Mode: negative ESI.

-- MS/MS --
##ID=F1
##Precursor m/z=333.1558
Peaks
MZ 68.953 INT 621
MZ 97.065 INT 42 <C6H9O->
MZ 125.097 INT 758 <C8H13O->
MZ 187.098 INT 1000 <C9H15O4->
MZ 333.155 INT 213 <C15H25O8- (precursor)>
ID: Best ion formula, uncertain: C15H25O8-.

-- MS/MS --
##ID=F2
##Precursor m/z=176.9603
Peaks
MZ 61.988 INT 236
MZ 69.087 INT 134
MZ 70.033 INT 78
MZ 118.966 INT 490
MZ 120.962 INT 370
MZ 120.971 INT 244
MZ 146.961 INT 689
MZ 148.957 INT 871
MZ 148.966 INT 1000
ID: Likely inorganic or metal-containing ion.

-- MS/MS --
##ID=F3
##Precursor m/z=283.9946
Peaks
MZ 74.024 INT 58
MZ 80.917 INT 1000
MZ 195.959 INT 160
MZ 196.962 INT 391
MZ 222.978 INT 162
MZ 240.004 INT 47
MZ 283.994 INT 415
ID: Likely inorganic or metal-containing ion.

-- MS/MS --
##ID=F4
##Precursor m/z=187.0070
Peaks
MZ 79.957 INT 280
MZ 80.965 INT 60 <HO3S->
MZ 107.050 INT 1000 <C7H7O- (piece *Oc1ccc(C)cc1)>
MZ 141.868 INT 127
MZ 187.007 INT 500 <C7H7O4S- (precursor)>
ID: [M-H]- of C7H8O4S, probably p-Cresol sulfate, Cc1ccc(OS(=O)(=O)O)cc1. Likely class: Organic sulfuric acids and derivatives.
Possible structures for C7H8O4S [M-H]- (probability): p-Cresol sulfate, Cc1ccc(OS(=O)(=O)O)cc1 (0.73); o-cresol sulfate, Cc1ccccc1OS(=O)(=O)O (0.05); something else (0.22)

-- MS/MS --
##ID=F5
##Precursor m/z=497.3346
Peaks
MZ 56.968 INT 196
MZ 83.050 INT 238 <C5H7O->
MZ 166.904 INT 214
MZ 184.160 INT 183
MZ 225.160 INT 375 <C12H21N2O2->
MZ 374.018 INT 201
MZ 385.138 INT 193
MZ 451.329 INT 1000 <C24H43N4O4- loss of CH2O2>
MZ 488.848 INT 185
ID: Best ion formula, uncertain: C25H45N4O6-.

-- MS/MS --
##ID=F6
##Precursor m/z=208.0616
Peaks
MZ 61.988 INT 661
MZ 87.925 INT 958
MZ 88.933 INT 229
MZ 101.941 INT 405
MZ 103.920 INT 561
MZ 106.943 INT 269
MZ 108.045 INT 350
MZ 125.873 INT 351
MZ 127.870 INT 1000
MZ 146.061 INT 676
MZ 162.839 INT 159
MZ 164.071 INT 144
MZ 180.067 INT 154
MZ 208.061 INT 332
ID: Composition C10H10NO4-; not identified further. Much of the strong signal is not assigned to this ion.

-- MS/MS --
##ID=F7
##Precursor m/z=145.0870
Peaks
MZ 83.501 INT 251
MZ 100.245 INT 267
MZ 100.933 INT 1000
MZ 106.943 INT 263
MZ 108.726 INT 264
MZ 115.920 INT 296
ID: Composition C7H13O3-; not identified further. Much of the strong signal is not assigned to this ion.

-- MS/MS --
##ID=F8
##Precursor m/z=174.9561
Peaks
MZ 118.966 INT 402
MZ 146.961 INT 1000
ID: Likely inorganic or metal-containing ion.

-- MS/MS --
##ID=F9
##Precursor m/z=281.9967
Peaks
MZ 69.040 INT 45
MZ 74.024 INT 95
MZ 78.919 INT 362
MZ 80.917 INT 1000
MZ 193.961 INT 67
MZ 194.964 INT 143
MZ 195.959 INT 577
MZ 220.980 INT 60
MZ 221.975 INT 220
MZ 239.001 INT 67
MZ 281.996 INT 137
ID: Likely inorganic or metal-containing ion.

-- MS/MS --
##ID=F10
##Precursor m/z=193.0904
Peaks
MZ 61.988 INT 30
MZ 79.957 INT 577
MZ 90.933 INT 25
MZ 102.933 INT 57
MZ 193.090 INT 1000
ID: [M-H]- of C8H18O3S; best candidate, uncertain: octane-1-sulfonic acid, CCCCCCCCS(=O)(=O)O.
Possible structures for C8H18O3S [M-H]- (probability): octane-1-sulfonic acid, CCCCCCCCS(=O)(=O)O (0.65); something else (0.35)

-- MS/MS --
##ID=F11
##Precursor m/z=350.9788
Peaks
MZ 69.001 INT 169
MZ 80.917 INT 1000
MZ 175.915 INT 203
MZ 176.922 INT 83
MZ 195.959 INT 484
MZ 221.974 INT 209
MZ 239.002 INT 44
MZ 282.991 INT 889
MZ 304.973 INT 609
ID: Likely inorganic or metal-containing ion.

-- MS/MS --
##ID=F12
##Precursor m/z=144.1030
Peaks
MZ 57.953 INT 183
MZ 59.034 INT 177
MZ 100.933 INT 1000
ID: Composition C7H14NO2-; not identified further. Much of the strong signal is not assigned to this ion.

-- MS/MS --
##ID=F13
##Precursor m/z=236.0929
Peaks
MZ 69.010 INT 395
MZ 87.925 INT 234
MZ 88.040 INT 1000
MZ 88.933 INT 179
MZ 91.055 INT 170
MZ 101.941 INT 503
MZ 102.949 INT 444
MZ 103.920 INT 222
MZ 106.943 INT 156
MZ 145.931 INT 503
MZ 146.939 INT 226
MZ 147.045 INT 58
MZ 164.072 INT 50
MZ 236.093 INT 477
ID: Best ion formula, uncertain: C12H14NO4-. The call may need more than this one scan. Much of the strong signal is not assigned to this ion.

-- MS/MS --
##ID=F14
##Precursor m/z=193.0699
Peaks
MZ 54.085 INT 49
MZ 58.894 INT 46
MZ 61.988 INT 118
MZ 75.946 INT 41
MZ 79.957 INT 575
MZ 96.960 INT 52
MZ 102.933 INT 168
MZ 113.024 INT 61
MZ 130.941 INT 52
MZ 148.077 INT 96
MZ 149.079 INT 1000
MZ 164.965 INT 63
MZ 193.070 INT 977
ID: Precursor loses CO2 to 149.079. No confident formula. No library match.

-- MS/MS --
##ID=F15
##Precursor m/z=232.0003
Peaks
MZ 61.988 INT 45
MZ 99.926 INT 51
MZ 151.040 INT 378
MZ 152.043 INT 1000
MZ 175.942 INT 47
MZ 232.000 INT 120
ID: Precursor loses SO3 to 152.043. No confident formula. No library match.

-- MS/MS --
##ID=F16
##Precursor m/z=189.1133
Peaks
MZ 59.013 INT 1000 <C2H3O2->
MZ 61.988 INT 135
MZ 99.081 INT 173 <C6H11O- loss of C3H6O3>
MZ 100.953 INT 41
MZ 127.113 INT 66 <C8H15O- loss of CH2O3>
MZ 129.092 INT 253 <C7H13O2- loss of C2H4O2>
MZ 132.918 INT 183
MZ 143.107 INT 68 <C8H15O2- loss of CH2O2>
MZ 143.865 INT 667
MZ 161.876 INT 149
MZ 171.102 INT 77 <C9H15O3- loss of H2O>
MZ 189.113 INT 131 <C9H17O4- (precursor)>
ID: Best ion formula, uncertain: C9H17O4-.

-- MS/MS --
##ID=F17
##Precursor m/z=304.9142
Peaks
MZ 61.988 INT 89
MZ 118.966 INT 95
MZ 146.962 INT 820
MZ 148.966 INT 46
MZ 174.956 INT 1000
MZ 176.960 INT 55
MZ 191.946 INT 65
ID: Likely inorganic or metal-containing ion.

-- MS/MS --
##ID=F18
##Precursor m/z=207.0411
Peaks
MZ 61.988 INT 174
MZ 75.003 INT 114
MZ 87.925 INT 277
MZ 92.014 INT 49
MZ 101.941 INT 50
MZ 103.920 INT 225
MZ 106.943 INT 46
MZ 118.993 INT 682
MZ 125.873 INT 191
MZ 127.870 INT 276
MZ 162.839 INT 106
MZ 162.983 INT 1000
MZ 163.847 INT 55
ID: Likely inorganic or metal-containing ion.

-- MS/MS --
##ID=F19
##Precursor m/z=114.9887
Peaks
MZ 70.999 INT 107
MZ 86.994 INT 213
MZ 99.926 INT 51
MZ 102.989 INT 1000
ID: Precursor loses CO to 86.994, CO2 to 70.999. No confident formula. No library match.

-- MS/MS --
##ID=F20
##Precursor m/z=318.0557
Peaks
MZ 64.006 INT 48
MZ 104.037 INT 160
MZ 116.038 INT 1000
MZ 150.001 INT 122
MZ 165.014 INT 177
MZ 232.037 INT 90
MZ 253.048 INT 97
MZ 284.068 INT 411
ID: Precursor loses H2S to 284.068. Tentative formulas, best first: C14H12N3O4S-, score 0.89. If right, neutral C14H13N3O4S, [M-H]-. If C14H12N3O4S-: main product ions: 284.068 C14H10N3O4-, 232.037 C10H6N3O4-, 165.014 C7H5N2OS-, 150.001 C7H4NOS-. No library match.

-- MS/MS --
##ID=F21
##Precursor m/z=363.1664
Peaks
MZ 60.072 INT 55
MZ 62.072 INT 51
MZ 63.059 INT 48
MZ 69.088 INT 671
MZ 69.910 INT 280
MZ 73.900 INT 51
MZ 90.049 INT 49
MZ 159.834 INT 48
MZ 163.061 INT 143 <C6H11O5->
MZ 171.102 INT 1000 <C9H15O3->
MZ 218.931 INT 46
MZ 242.809 INT 47
MZ 287.917 INT 52
MZ 321.140 INT 46
ID: Best ion formula, uncertain: C16H27O9-.

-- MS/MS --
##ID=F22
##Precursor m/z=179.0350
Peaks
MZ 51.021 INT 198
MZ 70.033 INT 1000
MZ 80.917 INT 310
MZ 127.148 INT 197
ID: Ion C9H7O4-, likely [M-H]- of C9H8O4; structure open. Much of the strong signal is not assigned to this ion.

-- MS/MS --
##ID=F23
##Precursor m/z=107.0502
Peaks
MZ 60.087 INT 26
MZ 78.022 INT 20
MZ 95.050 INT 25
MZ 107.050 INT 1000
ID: Best ion formula, uncertain: C7H7O-.

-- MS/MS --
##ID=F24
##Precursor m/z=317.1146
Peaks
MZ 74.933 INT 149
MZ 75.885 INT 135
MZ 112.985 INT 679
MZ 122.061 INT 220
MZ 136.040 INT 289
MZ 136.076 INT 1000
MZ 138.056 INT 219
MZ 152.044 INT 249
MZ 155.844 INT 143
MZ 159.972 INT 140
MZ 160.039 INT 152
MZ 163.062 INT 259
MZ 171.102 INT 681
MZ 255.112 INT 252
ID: No confident formula. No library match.

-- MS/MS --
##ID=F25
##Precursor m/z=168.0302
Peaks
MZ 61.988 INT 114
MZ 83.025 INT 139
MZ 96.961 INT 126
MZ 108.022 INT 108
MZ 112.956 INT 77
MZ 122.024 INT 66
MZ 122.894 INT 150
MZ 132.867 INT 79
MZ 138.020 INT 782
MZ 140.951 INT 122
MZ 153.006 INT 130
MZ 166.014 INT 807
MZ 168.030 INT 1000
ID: Composition C7H6NO4-; not identified further.

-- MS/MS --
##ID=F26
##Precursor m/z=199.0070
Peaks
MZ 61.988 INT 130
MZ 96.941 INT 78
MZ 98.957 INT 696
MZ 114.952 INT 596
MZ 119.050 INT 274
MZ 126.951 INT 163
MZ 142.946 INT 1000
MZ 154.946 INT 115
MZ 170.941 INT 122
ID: Composition C8H7O4S-; not identified further. Much of the strong signal is not assigned to this ion.

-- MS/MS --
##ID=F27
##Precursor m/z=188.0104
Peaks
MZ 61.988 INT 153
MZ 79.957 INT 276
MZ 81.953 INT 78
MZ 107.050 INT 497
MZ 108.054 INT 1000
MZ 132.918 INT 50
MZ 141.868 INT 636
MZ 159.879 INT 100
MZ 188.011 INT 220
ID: Precursor loses SO3 to 108.054. No confident formula. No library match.

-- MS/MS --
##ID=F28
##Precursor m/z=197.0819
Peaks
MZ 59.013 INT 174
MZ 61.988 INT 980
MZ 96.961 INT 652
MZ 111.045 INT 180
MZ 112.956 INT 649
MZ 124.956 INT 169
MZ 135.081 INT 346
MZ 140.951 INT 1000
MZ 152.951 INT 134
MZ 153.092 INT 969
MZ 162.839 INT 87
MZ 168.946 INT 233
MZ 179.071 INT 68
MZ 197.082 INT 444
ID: Composition C10H13O4-; not identified further. Much of the strong signal is not assigned to this ion.

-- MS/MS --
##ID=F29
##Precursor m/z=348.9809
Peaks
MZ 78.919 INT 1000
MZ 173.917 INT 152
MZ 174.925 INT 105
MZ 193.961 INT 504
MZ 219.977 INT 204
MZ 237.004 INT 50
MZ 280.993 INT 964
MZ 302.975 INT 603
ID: Likely inorganic or metal-containing ion.
